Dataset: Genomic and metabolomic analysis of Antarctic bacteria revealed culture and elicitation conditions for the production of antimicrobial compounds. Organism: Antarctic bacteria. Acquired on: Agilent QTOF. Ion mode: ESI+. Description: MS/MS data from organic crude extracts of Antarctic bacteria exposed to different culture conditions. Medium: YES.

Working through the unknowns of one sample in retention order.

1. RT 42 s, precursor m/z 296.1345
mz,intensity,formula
53.025,8,
56.031,19,
57.031,12,
61.028,7,C2H5O2+
66.019,16,
67.028,6,C3H3N2+
69.044,8,C3H5N2+
71.014,34,C3H3O2+
71.060,36,C3H7N2+
73.026,16,
92.023,12,C4H2N3+
93.033,20,C6H5O+
94.039,26,C4H4N3+
95.049,11,C6H7O+
100.961,6,
107.036,9,C4H3N4+ (C8H15NO4 lost)
108.043,11,
119.032,10,
120.042,100,
121.048,46,
122.058,16,
123.062,13,
123.086,8,
133.047,6,
134.060,10,C8H8NO+ (C4H10N4O3 lost)
135.061,6,
149.067,10,
164.086,12,
-> [M+H]+ of C12H17N5O4, probably N6,N6-Dimethyladenosine, CN(C)c1ncnc2c1ncn2C1OC(CO)C(O)C1O.
Chance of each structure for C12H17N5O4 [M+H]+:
- N6,N6-Dimethyladenosine, CN(C)c1ncnc2c1ncn2C1OC(CO)C(O)C1O: 0.73
- something else: 0.27

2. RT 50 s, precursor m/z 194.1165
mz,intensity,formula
51.023,72,C4H3+ (C7H13NO2 lost)
52.030,17,
53.037,26,C4H5+ (C7H11NO2 lost)
54.033,12,C3H4N+ (C8H12O2 lost)
55.019,9,C3H3O+ (C8H13NO lost)
55.934,12,
56.048,14,C3H6N+ (C8H10O2 lost)
58.067,8,C3H8N+ (C8H8O2 lost)
58.997,8,
60.983,15,
63.022,40,C5H3+ (C6H13NO2 lost)
64.034,12,
65.039,20,C5H5+ (C6H11NO2 lost)
66.035,17,C4H4N+ (C7H12O2 lost)
67.040,9,
70.065,16,C4H8N+ (C7H8O2 lost)
71.067,17,
76.018,11,
77.038,100,C6H5+ (C5H11NO2 lost)
78.046,19,
79.057,6,
89.037,37,C7H5+ (C4H11NO2 lost)
90.906,18,
104.048,11,C7H6N+ (C4H10O2 lost)
107.049,6,C7H7O+ (C4H9NO lost)
108.054,7,
133.050,14,
139.052,6,
-> Ion C11H16NO2+, likely [M+H]+ of C11H15NO2; structure open.
Chance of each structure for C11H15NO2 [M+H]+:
- 4-[(E)-2-(propan-2-ylamino)ethenyl]benzene-1,2-diol, CC(C)NC=Cc1ccc(O)c(O)c1: 0.05
- 3,4-Methylenedioxy-N-methylamphetamine (MDMA), CNC(C)Cc1ccc2c(c1)OCO2: 0.04
- 3-(4-methylmorpholin-2-yl)phenol, CN1CCOC(c2cccc(O)c2)C1: 0.04
- something else: 0.87

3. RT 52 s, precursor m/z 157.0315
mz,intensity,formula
50.017,4,
51.023,27,C4H3+ (C3H6O2S lost)
53.002,20,C3HO+ (C4H8OS lost)
53.039,100,C4H5+ (C3H4O2S lost)
55.019,7,C3H3O+ (C4H6OS lost)
55.934,5,
64.023,5,
65.038,43,C5H5+ (C2H4O2S lost)
66.046,37,
69.987,11,
70.994,6,C3H3S+ (C4H6O2 lost)
72.990,6,
77.038,15,C6H5+ (CH4O2S lost)
78.033,6,
81.035,30,C5H5O+ (C2H4OS lost)
89.049,3,
94.042,17,
94.992,10,
97.013,10,
103.053,28,
125.005,15,C6H5OS+ (CH4O lost)
-> Ion C7H9O2S+, likely [M+H]+ of C7H8O2S; structure open. A better scan would help confirm this.

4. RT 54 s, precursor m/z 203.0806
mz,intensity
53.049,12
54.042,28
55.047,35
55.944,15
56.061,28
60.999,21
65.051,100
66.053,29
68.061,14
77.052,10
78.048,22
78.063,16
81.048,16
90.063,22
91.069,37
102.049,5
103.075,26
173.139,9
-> Ion formula probably C11H11N2O2+. Another ion of the same compound would help confirm this. Much of the strong signal is not assigned to this ion.

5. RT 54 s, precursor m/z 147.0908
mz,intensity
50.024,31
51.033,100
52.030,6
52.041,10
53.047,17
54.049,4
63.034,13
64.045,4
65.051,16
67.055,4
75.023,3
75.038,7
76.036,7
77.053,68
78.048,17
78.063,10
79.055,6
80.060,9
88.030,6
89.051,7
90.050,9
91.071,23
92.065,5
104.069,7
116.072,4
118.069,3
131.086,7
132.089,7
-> Ion formula C9H11N2+; adduct and structure open. A better scan would help confirm this. Much of the strong signal is not assigned to this ion.

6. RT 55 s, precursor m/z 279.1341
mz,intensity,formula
55.933,9,
56.964,7,
57.033,4,C3H5O+
70.065,6,C4H8N+
72.015,6,
76.028,5,
77.036,6,
78.044,7,
80.051,11,C5H6N+ (C9H13NO4 lost)
81.047,5,
93.057,6,
93.072,8,
94.061,4,
105.059,5,
113.042,8,
115.054,9,C9H7+ (C5H12N2O4 lost)
116.931,5,
120.077,6,
131.060,100,C8H7N2+ (C6H12O4 lost)
132.067,44,C5H10NO3+ (C9H9NO lost)
140.048,13,C10H6N+ (C4H13NO4 lost)
141.053,6,
145.077,5,C9H9N2+ (C5H10O4 lost)
147.090,33,C9H11N2+ (C5H8O4 lost)
156.067,4,
167.060,8,C11H7N2+ (C3H12O4 lost)
169.068,11,
195.096,5,
-> Ion formula probably C14H19N2O4+. Likely class: Nucleoside and nucleotide analogues.
Chance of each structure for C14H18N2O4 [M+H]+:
- alpha-ribazole, Cc1cc2ncn(C3OC(CO)C(O)C3O)c2cc1C: 0.46
- something else: 0.54

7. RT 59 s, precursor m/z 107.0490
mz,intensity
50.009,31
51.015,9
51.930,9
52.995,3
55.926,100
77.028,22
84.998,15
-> Ion formula probably C7H7O+. A better scan would help confirm this. Much of the strong signal is not assigned to this ion.

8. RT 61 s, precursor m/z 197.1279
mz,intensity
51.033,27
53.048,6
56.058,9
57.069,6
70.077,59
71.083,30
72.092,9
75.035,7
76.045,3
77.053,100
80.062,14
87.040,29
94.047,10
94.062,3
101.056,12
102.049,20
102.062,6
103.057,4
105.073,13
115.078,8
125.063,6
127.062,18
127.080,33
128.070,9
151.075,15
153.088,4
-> Ion formula probably C10H17N2O2+. A better scan would help confirm this. Much of the strong signal is not assigned to this ion.

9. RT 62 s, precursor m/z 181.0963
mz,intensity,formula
51.022,88,C4H3+ (C5H10N2O2 lost)
53.040,42,C4H5+ (C5H8N2O2 lost)
54.033,81,C3H4N+ (C6H9NO2 lost)
56.045,21,
61.009,13,
65.037,13,C5H5+ (C4H8N2O2 lost)
66.029,24,
69.033,16,C4H5O+ (C5H8N2O lost)
70.025,10,
70.064,100,C4H8N+ (C5H5NO2 lost)
71.062,18,
72.936,18,
75.023,33,
77.036,15,
78.032,64,C5H4N+ (C4H9NO2 lost)
78.043,34,
80.047,15,
82.053,11,
86.017,21,
95.057,34,
99.022,10,
113.039,17,
115.051,21,C4H7N2O2+ (C5H6 lost)
119.060,7,C7H7N2+ (C2H6O2 lost)
125.038,11,
138.910,43,
-> Ion formula probably C9H13N2O2+.

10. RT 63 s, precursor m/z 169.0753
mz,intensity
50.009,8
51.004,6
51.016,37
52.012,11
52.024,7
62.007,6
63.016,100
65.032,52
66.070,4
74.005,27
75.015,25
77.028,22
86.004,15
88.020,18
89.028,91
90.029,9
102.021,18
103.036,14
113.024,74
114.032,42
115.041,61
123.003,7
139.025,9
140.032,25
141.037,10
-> Ion formula C11H9N2+; adduct and structure open. A better scan would help confirm this. Much of the strong signal is not assigned to this ion.

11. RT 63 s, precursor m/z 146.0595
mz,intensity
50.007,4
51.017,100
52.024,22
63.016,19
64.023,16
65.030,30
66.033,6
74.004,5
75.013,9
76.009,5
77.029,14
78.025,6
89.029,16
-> Ion formula C9H8NO+; adduct and structure open. Much of the strong signal is not assigned to this ion.

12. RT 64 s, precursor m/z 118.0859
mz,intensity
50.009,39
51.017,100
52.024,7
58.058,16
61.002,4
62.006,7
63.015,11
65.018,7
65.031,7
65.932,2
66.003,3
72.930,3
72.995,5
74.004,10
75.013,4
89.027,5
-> Ion formula C5H12NO2+; adduct and structure open. A better scan would help confirm this. Much of the strong signal is not assigned to this ion.

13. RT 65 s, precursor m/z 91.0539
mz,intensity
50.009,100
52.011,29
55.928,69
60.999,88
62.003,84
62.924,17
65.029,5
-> Ion formula probably C7H7+. A better scan would help confirm this. Much of the strong signal is not assigned to this ion.

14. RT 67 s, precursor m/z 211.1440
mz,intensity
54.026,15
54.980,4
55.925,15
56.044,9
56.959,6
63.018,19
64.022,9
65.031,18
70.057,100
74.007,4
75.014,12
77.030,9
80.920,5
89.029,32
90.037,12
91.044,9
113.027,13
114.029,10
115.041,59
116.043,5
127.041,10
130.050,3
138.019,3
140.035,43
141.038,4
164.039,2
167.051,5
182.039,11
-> Ion formula probably C11H19N2O2+. A better scan would help confirm this. Much of the strong signal is not assigned to this ion.

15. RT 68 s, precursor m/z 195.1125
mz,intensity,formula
51.023,23,C4H3+ (C6H12N2O2 lost)
52.017,13,C3H2N+ (C7H13NO2 lost)
52.028,9,
53.039,100,C4H5+ (C6H10N2O2 lost)
54.036,17,
55.017,7,C3H3O+ (C7H12N2O lost)
56.050,4,C3H6N+ (C7H9NO2 lost)
56.978,17,
60.985,25,
63.023,36,C5H3+ (C5H12N2O2 lost)
64.027,6,
65.039,20,C5H5+ (C5H10N2O2 lost)
66.043,6,
67.052,14,
68.049,43,C4H6N+ (C6H9NO2 lost)
70.062,7,
77.038,5,C6H5+ (C4H10N2O2 lost)
80.048,53,C5H6N+ (C5H9NO2 lost)
86.017,5,
89.037,9,C7H5+ (C3H10N2O2 lost)
93.044,12,C5H5N2+ (C5H10O2 lost)
93.055,9,
94.066,17,C6H8N+ (C4H7NO2 lost)
102.045,14,
106.069,4,
114.045,8,
115.054,26,C9H7+ (CH8N2O2 lost)
121.076,4,
-> Ion formula probably C10H15N2O2+.

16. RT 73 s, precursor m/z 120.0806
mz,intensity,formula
50.015,41,
51.023,100,C4H3+ (C4H7N lost)
52.025,5,
53.002,5,
64.924,7,
67.934,10,
74.013,10,
77.036,15,
89.045,6,
-> Ion formula C8H10N+; adduct and structure open. A better scan would help confirm this.

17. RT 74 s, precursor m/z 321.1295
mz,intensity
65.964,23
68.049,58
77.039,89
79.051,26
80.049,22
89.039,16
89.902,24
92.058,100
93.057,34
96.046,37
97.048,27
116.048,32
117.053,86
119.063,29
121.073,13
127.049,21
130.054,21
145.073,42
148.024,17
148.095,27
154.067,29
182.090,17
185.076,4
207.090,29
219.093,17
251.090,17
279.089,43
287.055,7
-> Small ions: 148.095 C6H14NO3+, 117.053 C5H9O3+, 89.039 C7H5+, 77.039 C6H5+.

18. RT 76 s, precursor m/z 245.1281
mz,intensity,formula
51.022,2,
52.019,6,C3H2N+ (C11H15NO2 lost)
53.038,2,
54.034,3,
55.040,3,
55.054,3,
57.020,5,
65.038,10,C5H5+ (C9H12N2O2 lost)
68.051,6,C4H6N+ (C10H11NO2 lost)
70.065,100,C4H8N+ (C10H9NO2 lost)
77.038,15,C6H5+ (C8H12N2O2 lost)
84.031,3,
91.053,15,C7H7+ (C7H10N2O2 lost)
97.039,7,C4H5N2O+ (C10H12O lost)
97.073,4,
98.060,6,C5H8NO+ (C9H9NO lost)
102.044,6,
103.054,11,C8H7+ (C6H10N2O2 lost)
104.056,2,
118.063,3,
190.061,5,
216.061,3,
-> [M+H]+ of C14H16N2O2; a weak lead is cyclo(L-Phe-D-Pro), O=C1NC(Cc2ccccc2)C(=O)N2CCCC12 or something close to it.
Chance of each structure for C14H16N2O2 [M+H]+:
- cyclo(L-Phe-D-Pro), O=C1NC(Cc2ccccc2)C(=O)N2CCCC12: 0.68
- something else: 0.32

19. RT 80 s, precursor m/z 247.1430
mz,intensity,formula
51.020,20,
53.038,4,
55.052,11,C4H7+ (C10H12N2O2 lost)
56.055,5,
57.019,10,
57.045,6,C2H5N2+ (C12H14O2 lost)
57.058,6,
57.985,12,
58.027,4,C2H4NO+ (C12H15NO lost)
63.022,17,C5H3+ (C9H16N2O2 lost)
65.037,14,
66.043,5,
72.080,15,C4H10N+ (C10H9NO2 lost)
77.038,100,C6H5+ (C8H14N2O2 lost)
78.043,27,
79.053,11,C6H7+ (C8H12N2O2 lost)
82.065,13,C5H8N+ (C9H11NO2 lost)
85.039,21,C3H5N2O+ (C11H14O lost)
91.054,65,C7H7+ (C7H12N2O2 lost)
102.043,5,
103.052,57,C8H7+ (C6H12N2O2 lost)
104.056,13,
113.038,6,C9H5+ (C5H14N2O2 lost)
117.054,8,
146.058,10,C9H8NO+ (C5H11NO lost)
154.062,7,
177.055,6,
199.115,4,
-> Ion formula probably C14H19N2O2+.
